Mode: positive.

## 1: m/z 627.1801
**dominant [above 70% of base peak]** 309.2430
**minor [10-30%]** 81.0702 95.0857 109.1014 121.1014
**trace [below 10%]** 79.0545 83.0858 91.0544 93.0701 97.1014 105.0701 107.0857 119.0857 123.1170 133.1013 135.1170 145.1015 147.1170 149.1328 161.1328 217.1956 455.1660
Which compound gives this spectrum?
Tentative formulas, best first: C23H36N2O16P+ (score 0.14, explains 100%). Small ions: 161.1328 C12H17+, 149.1328 C11H17+, 147.1170 C11H15+, 135.1170 C10H15+, 133.1013 C10H13+, 123.1170 C9H15+, 121.1014 C9H13+, 119.0857 C9H11+, 109.1014 C8H13+, 107.0857 C8H11+, 105.0701 C8H9+, 95.0857 C7H11+, 93.0701 C7H9+, 83.0858 C6H11+, 81.0702 C6H9+. Observed at 9.1 min.

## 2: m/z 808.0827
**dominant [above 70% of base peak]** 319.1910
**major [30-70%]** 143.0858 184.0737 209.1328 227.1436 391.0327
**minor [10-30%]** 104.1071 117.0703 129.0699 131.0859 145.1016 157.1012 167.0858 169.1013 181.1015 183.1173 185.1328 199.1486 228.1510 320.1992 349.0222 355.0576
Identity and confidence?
Small ions: 169.1013 C13H13+, 157.1012 C12H13+, 145.1016 C11H13+, 143.0858 C11H11+, 131.0859 C10H11+, 129.0699 C10H9+, 117.0703 C9H9+, 104.1071 C5H14NO+. Observed at 9.2 min.

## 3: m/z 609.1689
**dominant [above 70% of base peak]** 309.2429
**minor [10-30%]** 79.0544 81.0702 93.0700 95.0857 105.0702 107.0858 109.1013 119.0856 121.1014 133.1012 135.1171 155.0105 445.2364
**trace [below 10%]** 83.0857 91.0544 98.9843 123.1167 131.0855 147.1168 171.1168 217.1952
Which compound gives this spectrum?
Small ions: 171.1168 C13H15+, 147.1168 C11H15+, 135.1171 C10H15+, 133.1012 C10H13+, 131.0855 C10H11+, 123.1167 C9H15+, 121.1014 C9H13+, 119.0856 C9H11+, 109.1013 C8H13+, 107.0858 C8H11+, 105.0702 C8H9+, 95.0857 C7H11+, 93.0700 C7H9+, 91.0544 C7H7+, 83.0857 C6H11+, 81.0702 C6H9+, 79.0544 C6H7+. Observed at 9.3 min.

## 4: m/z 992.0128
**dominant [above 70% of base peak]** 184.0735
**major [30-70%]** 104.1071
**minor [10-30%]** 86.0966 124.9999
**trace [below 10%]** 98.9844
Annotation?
Small ions: 104.1071 C5H14NO+, 86.0966 C5H12N+. Often a marker: 104.1071 (choline); isomers are possible. Observed at 9.3 min.

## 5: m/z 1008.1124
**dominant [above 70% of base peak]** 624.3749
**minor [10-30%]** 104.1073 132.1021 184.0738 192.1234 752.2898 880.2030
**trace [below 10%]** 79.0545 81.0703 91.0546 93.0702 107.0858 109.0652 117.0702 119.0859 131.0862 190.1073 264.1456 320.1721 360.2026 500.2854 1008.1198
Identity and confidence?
Small ions: 132.1021 C6H14NO2+, 131.0862 C10H11+, 119.0859 C9H11+, 109.0652 C7H9O+, 107.0858 C8H11+, 104.1073 C5H14NO+, 91.0546 C7H7+, 81.0703 C6H9+, 79.0545 C6H7+. Often a marker: 104.1073 (choline); isomers are possible. Observed at 9.3 min.

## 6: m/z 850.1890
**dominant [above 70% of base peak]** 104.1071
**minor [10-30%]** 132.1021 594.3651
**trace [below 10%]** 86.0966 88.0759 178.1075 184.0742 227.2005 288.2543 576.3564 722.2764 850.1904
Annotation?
Small ions: 132.1021 C6H14NO2+, 104.1071 C5H14NO+. Often a marker: 104.1071 (choline); isomers are possible. Observed at 9.3 min.

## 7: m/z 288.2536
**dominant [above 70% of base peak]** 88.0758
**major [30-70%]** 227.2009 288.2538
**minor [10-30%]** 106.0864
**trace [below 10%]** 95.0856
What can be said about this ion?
Tentatively Lauryl diethanolamide, CCCCCCCCCCCC(=O)N(CCO)CCO or a related isomer (C16H33NO3, [M+H]+). Class: Fatty Acyls. Confidence 0.61. Observed at 9.3 min.
Candidates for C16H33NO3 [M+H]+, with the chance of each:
Lauryl diethanolamide, CCCCCCCCCCCC(=O)N(CCO)CCO 0.61
2-(2-hydroxyethylamino)ethyl dodecanoate, CCCCCCCCCCCC(=O)OCCNCCO 0.06
other 0.33
Annotated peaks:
288.2538 C16H34NO3+ (precursor)
227.2009 C14H27O2+ (loss of C2H7NO)
106.0864 C4H12NO2+
88.0758 C4H10NO+

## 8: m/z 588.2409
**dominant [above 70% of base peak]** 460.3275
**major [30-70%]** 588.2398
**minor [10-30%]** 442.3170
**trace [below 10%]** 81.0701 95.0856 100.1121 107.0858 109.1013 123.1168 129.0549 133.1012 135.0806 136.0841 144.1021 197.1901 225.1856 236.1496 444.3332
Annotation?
Small ions: 144.1021 C7H14NO2+, 135.0806 C9H11O+, 100.1121 C6H14N+. Observed at 9.3 min.

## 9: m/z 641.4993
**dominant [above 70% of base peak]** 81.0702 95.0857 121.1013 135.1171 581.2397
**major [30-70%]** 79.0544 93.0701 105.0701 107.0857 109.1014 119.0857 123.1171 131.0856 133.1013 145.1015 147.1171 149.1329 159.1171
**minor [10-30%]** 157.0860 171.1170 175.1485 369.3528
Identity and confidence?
Likely formula C37H68O8 ([M+H]+, ion C37H69O8+). Confidence 0.88. Observed at 9.4 min.
Annotated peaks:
175.1485 C13H19+
171.1170 C13H15+
159.1171 C12H15+
157.0860 C8H13O3+
149.1329 C11H17+
147.1171 C11H15+
145.1015 C11H13+
135.1171 C10H15+
133.1013 C10H13+
131.0856 C10H11+
123.1171 C9H15+
121.1013 C9H13+
119.0857 C9H11+
109.1014 C8H13+
107.0857 C8H11+
105.0701 C8H9+
95.0857 C7H11+
93.0701 C7H9+
81.0702 C6H9+
79.0544 C6H7+

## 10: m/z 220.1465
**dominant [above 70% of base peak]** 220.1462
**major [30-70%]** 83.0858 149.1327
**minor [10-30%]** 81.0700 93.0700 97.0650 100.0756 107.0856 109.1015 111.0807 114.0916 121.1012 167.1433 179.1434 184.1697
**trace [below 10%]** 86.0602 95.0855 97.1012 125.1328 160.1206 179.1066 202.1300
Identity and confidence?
Tentatively 11-chloroundecanamide, NC(=O)CCCCCCCCCCCl or a related isomer (C11H22ClNO, [M+H]+). Confidence 0.54. Observed at 9.4 min.
Candidates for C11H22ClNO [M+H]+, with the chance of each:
11-chloroundecanamide, NC(=O)CCCCCCCCCCCl 0.54
other 0.46
Annotated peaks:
220.1462 C11H23ClNO+ (precursor)
184.1697 C11H22NO+ (loss of HCl)
125.1328 C9H17+ (loss of C2H6ClNO)
114.0916 C6H12NO+
111.0807 C7H11O+
109.1015 C8H13+
107.0856 C8H11+
100.0756 C5H10NO+
97.1012 C7H13+
97.0650 C6H9O+
95.0855 C7H11+
93.0700 C7H9+
86.0602 C4H8NO+
83.0858 C6H11+
81.0700 C6H9+

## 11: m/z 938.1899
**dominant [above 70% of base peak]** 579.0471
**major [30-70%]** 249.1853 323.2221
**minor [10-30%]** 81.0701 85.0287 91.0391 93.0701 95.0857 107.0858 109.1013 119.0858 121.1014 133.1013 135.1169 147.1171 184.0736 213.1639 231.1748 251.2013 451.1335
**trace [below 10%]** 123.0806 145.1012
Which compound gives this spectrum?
Small ions: 147.1171 C11H15+, 145.1012 C11H13+, 135.1169 C10H15+, 133.1013 C10H13+, 123.0806 C8H11O+, 121.1014 C9H13+, 119.0858 C9H11+, 109.1013 C8H13+, 107.0858 C8H11+, 95.0857 C7H11+, 93.0701 C7H9+, 91.0391 C3H7O3+, 85.0287 C4H5O2+, 81.0701 C6H9+. Observed at 9.4 min.

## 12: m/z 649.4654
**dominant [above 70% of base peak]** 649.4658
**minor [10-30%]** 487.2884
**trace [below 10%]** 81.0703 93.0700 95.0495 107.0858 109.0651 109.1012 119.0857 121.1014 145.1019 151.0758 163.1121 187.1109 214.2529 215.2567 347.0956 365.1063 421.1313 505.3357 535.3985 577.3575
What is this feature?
Best ion formula, uncertain: C36H66NaO8+. This ion alone may not settle the call. Observed at 9.4 min.

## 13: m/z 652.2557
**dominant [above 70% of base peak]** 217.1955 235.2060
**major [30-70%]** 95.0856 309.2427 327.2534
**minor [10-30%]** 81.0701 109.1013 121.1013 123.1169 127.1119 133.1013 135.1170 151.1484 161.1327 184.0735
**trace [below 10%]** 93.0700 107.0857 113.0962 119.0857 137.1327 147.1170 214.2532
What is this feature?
Tentative formulas, best first: C38H38NO9+ (score 0.25, explains 100%); C26H42N3O16+ (score 0.16, explains 100%). Small ions: 161.1327 C12H17+, 151.1484 C11H19+, 147.1170 C11H15+, 137.1327 C10H17+, 135.1170 C10H15+, 133.1013 C10H13+, 127.1119 C8H15O+, 123.1169 C9H15+, 121.1013 C9H13+, 119.0857 C9H11+, 113.0962 C7H13O+, 109.1013 C8H13+, 107.0857 C8H11+, 95.0856 C7H11+, 93.0700 C7H9+, 81.0701 C6H9+. Observed at 9.5 min.

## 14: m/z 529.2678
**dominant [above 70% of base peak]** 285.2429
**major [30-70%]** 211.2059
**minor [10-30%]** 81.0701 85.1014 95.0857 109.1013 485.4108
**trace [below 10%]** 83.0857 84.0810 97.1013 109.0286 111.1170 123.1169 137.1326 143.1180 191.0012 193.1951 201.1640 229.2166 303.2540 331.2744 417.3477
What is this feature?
Probably SQMG 14:0, C23H44O11S, as [M+H]+. Confidence 0.82. Observed at 9.5 min.
Annotated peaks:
285.2429 C17H33O3+
229.2166 C14H29O2+
211.2059 C14H27O+
201.1640 C15H21+
137.1326 C10H17+
123.1169 C9H15+
111.1170 C8H15+
109.1013 C8H13+
97.1013 C7H13+
95.0857 C7H11+
85.1014 C6H13+
83.0857 C6H11+
81.0701 C6H9+

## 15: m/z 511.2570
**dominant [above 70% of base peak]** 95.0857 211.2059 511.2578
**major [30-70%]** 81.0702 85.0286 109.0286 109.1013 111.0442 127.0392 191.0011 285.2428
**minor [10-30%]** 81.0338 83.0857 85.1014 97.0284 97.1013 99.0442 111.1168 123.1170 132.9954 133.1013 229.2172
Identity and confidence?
Probably SQMG 14:0, C23H44O11S, as [M+H-H2O]+. This scan alone may not settle the call. Confidence 0.71. Observed at 9.5 min.
Annotated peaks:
511.2578 C23H43O10S+ (precursor)
285.2428 C17H33O3+
229.2172 C14H29O2+
211.2059 C14H27O+
191.0011 C6H7O5S+
133.1013 C10H13+
132.9954 C4H5O3S+
127.0392 C6H7O3+
123.1170 C9H15+
111.1168 C8H15+
111.0442 C6H7O2+
109.1013 C8H13+
109.0286 C6H5O2+
99.0442 C5H7O2+
97.1013 C7H13+
97.0284 C5H5O2+
95.0857 C7H11+
85.1014 C6H13+
85.0286 C4H5O2+
83.0857 C6H11+
81.0702 C6H9+
81.0338 C5H5O+

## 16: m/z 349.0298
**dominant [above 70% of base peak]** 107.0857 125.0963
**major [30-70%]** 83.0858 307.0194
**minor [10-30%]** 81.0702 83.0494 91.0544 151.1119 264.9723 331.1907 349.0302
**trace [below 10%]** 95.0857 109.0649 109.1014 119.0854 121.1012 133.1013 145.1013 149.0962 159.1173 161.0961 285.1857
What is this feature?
Tentative formulas, best first: C14H14BrN4O2+ (score 0.63, explains 85%); C17H14ClO4S+ (score 0.08, explains 85%). The first would be C14H13BrN4O2 as [M+H]+. If C14H14BrN4O2+: main product ions: 307.0194 C12H12BrN4O+, 264.9723 C9H6BrN4O+, 161.0961 C11H13O+, 149.0962 C10H13O+, 145.1013 C11H13+, 133.1013 C10H13+, 119.0854 C9H11+, 109.0649 C7H9O+, 107.0857 C8H11+, 95.0857 C7H11+, 91.0544 C7H7+, 83.0858 C6H11+, 83.0494 C5H7O+, 81.0702 C6H9+. Precursor loses C2H2O to 307.0194. Observed at 9.5 min.

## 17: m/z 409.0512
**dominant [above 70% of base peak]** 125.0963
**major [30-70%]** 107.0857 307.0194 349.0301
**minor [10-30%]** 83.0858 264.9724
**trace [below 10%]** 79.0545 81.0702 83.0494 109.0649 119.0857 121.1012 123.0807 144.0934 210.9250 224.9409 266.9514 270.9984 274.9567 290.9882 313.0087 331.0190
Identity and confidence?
Tentative formulas, best first: C12H19NaO12P+ (score 0.25, explains 100%); C19H18ClO6S+ (score 0.10, explains 97%). Precursor loses C2H4O2 to 349.0301. Small ions: 125.0963 C8H13O+, 107.0857 C8H11+, 83.0858 C6H11+, 83.0494 C5H7O+. Observed at 9.5 min.

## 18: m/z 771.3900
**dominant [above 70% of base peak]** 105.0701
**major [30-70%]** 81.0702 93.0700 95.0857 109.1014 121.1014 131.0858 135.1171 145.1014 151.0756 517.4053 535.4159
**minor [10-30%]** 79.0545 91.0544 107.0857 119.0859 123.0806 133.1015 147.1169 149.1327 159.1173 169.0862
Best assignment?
Small ions: 169.0862 C9H13O3+, 159.1173 C12H15+, 151.0756 C9H11O2+, 149.1327 C11H17+, 147.1169 C11H15+, 145.1014 C11H13+, 135.1171 C10H15+, 133.1015 C10H13+, 131.0858 C10H11+, 123.0806 C8H11O+, 121.1014 C9H13+, 119.0859 C9H11+, 109.1014 C8H13+, 107.0857 C8H11+, 105.0701 C8H9+, 95.0857 C7H11+, 93.0700 C7H9+, 91.0544 C7H7+, 81.0702 C6H9+, 79.0545 C6H7+. Often a marker: 91.0544 (benzyl or tropylium); isomers are possible. Observed at 9.6 min.

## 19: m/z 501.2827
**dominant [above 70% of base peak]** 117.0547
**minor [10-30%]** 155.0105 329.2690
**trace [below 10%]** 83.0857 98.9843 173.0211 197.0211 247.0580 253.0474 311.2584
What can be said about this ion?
A weak lead: LPG 16:0;O, C22H45O10P, [M+H]+. Confidence 0.63. Observed at 9.7 min.
Annotated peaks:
329.2690 C19H37O4+
311.2584 C19H35O3+
253.0474 C8H14O7P+
197.0211 C5H10O6P+
173.0211 C3H10O6P+
155.0105 C3H8O5P+
117.0547 C5H9O3+
98.9843 H4O4P+

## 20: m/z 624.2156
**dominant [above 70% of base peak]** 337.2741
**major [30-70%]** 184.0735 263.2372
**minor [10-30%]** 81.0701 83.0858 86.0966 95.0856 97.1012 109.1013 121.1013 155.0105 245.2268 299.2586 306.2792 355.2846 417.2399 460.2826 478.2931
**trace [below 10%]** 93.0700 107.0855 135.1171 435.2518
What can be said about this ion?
Small ions: 135.1171 C10H15+, 121.1013 C9H13+, 109.1013 C8H13+, 107.0855 C8H11+, 97.1012 C7H13+, 95.0856 C7H11+, 93.0700 C7H9+, 86.0966 C5H12N+, 83.0858 C6H11+, 81.0701 C6H9+. Observed at 9.7 min.

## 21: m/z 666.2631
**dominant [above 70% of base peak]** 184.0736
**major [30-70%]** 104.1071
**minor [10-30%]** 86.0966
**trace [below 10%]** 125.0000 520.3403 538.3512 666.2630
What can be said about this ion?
Small ions: 104.1071 C5H14NO+, 86.0966 C5H12N+. Often a marker: 104.1071 (choline); isomers are possible. Observed at 9.8 min.

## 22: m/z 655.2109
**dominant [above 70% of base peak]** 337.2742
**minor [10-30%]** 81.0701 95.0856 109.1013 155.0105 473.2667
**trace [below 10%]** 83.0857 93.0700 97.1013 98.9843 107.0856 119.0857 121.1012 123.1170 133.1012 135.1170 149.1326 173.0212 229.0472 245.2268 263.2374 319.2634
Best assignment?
Small ions: 135.1170 C10H15+, 123.1170 C9H15+, 121.1012 C9H13+, 109.1013 C8H13+, 107.0856 C8H11+, 97.1013 C7H13+, 95.0856 C7H11+, 93.0700 C7H9+, 83.0857 C6H11+, 81.0701 C6H9+. Observed at 9.8 min.

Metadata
Source given for the study: environmental samples
MS platform: Q Exactive
Material: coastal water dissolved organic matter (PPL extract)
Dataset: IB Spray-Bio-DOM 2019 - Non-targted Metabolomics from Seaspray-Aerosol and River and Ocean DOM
